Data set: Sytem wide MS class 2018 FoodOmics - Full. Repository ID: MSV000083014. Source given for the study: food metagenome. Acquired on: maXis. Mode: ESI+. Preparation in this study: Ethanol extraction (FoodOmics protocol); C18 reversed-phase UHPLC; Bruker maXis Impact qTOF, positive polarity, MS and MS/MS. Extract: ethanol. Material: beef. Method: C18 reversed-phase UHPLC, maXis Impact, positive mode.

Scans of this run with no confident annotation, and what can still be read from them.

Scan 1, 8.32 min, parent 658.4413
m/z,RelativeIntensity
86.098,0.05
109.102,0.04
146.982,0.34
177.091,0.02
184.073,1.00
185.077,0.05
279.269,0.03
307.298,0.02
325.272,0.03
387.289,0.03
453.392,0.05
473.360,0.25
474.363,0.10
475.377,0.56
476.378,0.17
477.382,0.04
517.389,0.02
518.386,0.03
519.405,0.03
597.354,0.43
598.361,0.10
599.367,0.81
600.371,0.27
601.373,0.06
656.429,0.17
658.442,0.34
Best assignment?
Ion formula C33H66NNaO8P+; adduct and structure open.

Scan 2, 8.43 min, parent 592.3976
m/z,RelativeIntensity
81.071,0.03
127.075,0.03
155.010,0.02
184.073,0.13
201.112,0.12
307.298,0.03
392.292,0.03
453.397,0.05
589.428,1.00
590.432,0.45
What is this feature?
Ion formula C30H59NO8P+; adduct and structure open. A better scan would help confirm this. Much of the strong signal is not assigned to this ion.

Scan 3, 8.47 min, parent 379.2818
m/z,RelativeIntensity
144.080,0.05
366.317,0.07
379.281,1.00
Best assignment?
Best ion formula, uncertain: C21H40NaO4+. May be an in-source fragment.

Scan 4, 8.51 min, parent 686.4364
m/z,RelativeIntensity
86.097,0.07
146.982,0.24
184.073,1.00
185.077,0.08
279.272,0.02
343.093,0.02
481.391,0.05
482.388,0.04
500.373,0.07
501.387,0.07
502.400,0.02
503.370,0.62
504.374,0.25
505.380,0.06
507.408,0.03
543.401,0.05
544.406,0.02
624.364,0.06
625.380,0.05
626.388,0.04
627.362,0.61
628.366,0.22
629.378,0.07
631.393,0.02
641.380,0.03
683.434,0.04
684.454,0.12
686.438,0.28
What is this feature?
Ion formula C34H66NNaO9P+; adduct and structure open.

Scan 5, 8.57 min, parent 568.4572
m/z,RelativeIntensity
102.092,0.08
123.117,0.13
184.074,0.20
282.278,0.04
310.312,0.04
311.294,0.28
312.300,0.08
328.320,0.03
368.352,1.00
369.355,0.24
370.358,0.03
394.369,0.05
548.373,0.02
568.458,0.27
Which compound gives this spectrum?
Best ion formula, uncertain: C33H62NO6+. A better scan would help confirm this.

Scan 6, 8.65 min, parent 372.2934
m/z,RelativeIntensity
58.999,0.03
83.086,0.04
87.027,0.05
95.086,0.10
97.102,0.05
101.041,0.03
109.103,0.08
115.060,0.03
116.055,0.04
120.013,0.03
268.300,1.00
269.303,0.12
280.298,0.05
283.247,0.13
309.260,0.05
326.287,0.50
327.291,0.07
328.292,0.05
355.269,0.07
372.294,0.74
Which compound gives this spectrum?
Ion formula C21H42NO2S+; adduct and structure open.

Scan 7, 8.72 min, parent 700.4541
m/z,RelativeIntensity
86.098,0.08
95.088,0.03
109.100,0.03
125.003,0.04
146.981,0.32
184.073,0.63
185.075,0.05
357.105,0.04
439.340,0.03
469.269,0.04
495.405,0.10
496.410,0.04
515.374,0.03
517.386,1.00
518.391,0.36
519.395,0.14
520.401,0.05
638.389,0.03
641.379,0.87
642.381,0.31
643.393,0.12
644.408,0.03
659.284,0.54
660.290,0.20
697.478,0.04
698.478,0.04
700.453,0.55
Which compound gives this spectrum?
Ion formula C35H68NNaO9P+; adduct and structure open.

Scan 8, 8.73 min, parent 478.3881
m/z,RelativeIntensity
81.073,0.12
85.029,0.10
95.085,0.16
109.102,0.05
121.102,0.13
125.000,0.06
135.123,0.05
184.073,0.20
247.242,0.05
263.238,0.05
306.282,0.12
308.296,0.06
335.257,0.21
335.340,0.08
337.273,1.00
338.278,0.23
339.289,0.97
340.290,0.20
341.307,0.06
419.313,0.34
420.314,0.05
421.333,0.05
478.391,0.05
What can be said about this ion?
Best ion formula, uncertain: C27H53NNaO4+. Another ion of the same compound would help confirm this. Confidence 0.58.
Peak formulas, by exact mass: 478.391 C27H53NNaO4+ precursor | 339.289 C19H40NaO3+ | 337.273 C19H38NaO3+ | 335.257 C19H36NaO3+ | 308.296 C20H38NO+ | 263.238 C18H31O+ | 121.102 C9H13+ | 109.102 C8H13+ | 95.085 C7H11+ | 85.029 C4H5O2+

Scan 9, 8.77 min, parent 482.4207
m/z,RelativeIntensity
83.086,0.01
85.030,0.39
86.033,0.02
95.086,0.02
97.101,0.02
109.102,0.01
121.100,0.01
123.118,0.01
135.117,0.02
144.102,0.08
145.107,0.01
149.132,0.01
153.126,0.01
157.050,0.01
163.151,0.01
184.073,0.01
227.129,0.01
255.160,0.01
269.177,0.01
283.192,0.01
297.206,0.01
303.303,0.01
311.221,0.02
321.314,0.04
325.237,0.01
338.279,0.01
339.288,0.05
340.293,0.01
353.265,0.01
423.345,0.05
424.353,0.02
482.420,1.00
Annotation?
Ion formula C29H56NO4+; adduct and structure open. A better scan would help confirm this. Confidence 0.97.
Peak formulas, by exact mass: 482.420 C29H56NO4+ precursor | 144.102 C7H14NO2+ | 135.117 C10H15+ | 97.101 C7H13+ | 95.086 C7H11+ | 85.030 C4H5O2+

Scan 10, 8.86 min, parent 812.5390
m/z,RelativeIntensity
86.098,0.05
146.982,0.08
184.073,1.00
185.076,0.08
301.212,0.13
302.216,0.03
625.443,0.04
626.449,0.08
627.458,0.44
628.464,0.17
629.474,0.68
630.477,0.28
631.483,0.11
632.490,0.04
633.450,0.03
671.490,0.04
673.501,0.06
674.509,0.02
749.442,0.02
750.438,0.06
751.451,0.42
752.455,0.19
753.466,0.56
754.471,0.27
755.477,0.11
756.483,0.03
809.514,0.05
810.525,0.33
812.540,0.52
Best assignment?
Best ion formula, uncertain: C42H80NNaO10P+. Class: Glycerophospholipids. Confidence 0.62.
Peak formulas, by exact mass: 812.540 C42H80NNaO10P+ precursor | 628.464 C39H65O4P+• | 627.458 C39H64O4P+ | 146.982 C2H5NaO4P+ | 86.098 C5H12N+

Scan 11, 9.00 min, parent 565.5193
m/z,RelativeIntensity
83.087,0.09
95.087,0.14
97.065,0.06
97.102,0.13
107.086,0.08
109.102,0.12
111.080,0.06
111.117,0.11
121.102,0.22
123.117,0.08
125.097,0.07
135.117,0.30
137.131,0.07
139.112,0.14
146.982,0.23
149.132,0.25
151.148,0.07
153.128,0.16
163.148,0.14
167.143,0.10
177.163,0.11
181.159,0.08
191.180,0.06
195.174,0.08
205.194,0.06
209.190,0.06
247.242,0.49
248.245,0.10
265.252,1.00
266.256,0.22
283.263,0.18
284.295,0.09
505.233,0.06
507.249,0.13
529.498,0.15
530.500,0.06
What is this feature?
Ion formula C36H69O4+; adduct and structure open. Class: Fatty Acyls. Confidence 1.00.
Peak formulas, by exact mass: 529.498 C36H65O2+ loss of 2 H2O | 247.242 C18H31+ | 209.190 C14H25O+ | 195.174 C13H23O+ | 191.180 C14H23+ | 181.159 C12H21O+ | 167.143 C11H19O+ | 163.148 C12H19+ | 153.128 C10H17O+ | 151.148 C11H19+ | 149.132 C11H17+ | 139.112 C9H15O+ | 135.117 C10H15+ | 125.097 C8H13O+ | 123.117 C9H15+ | 121.102 C9H13+ | 111.117 C8H15+ | 111.080 C7H11O+ | 109.102 C8H13+ | 107.086 C8H11+ | 97.102 C7H13+ | 97.065 C6H9O+ | 95.087 C7H11+ | 83.087 C6H11+

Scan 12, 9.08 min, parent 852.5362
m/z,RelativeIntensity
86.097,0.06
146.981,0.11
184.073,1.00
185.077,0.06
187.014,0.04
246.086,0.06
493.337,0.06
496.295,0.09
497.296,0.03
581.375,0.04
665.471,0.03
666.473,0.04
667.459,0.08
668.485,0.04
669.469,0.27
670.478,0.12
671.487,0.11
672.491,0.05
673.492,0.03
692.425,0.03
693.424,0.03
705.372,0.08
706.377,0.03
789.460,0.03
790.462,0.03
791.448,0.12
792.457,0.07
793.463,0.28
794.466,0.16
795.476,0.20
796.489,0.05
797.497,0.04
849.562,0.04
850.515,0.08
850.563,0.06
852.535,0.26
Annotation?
Precursor loses C3H9N to 793.463. Low-mass fragments fit 86.097 C5H12N+.

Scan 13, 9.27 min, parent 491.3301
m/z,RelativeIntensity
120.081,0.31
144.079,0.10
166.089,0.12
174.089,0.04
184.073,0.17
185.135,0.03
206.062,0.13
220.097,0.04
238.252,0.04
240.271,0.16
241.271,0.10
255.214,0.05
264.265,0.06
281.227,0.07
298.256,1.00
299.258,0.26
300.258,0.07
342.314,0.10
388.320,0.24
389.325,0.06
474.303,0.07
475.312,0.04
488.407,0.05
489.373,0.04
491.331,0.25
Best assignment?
Likely formula C28H46N2O3S ([M+H]+, ion C28H47N2O3S+).

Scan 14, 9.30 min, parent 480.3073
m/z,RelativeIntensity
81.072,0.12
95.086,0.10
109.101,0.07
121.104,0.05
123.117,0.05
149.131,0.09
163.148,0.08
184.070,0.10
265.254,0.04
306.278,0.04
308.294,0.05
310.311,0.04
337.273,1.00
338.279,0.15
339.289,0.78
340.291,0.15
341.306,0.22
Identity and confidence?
Ion formula C23H47NO7P+; adduct and structure open. A better scan would help confirm this.

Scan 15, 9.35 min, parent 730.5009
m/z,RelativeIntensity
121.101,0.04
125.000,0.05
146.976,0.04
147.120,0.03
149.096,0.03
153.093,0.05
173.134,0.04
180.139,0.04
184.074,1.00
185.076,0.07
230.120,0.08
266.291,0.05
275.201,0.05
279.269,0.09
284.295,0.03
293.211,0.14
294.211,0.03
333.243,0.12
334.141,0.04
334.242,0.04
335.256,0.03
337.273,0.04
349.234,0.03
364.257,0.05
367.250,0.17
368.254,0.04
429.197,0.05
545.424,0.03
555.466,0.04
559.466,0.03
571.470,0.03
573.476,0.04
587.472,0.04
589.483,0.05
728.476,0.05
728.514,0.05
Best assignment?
Best ion formula, uncertain: C39H73NO9P+. Class: Glycerophospholipids. Confidence 0.86.
Peak formulas, by exact mass: 589.483 C37H65O5+ | 367.250 C21H35O5+ | 333.243 C21H33O3+ | 279.269 C19H35O+ | 275.201 C18H27O2+ | 125.000 C2H6O4P+

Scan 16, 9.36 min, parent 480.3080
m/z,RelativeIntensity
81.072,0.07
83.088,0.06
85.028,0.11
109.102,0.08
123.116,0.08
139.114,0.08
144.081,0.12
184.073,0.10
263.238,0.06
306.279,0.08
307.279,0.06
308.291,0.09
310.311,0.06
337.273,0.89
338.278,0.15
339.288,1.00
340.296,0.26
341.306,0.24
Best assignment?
Ion formula C23H47NO7P+; adduct and structure open.
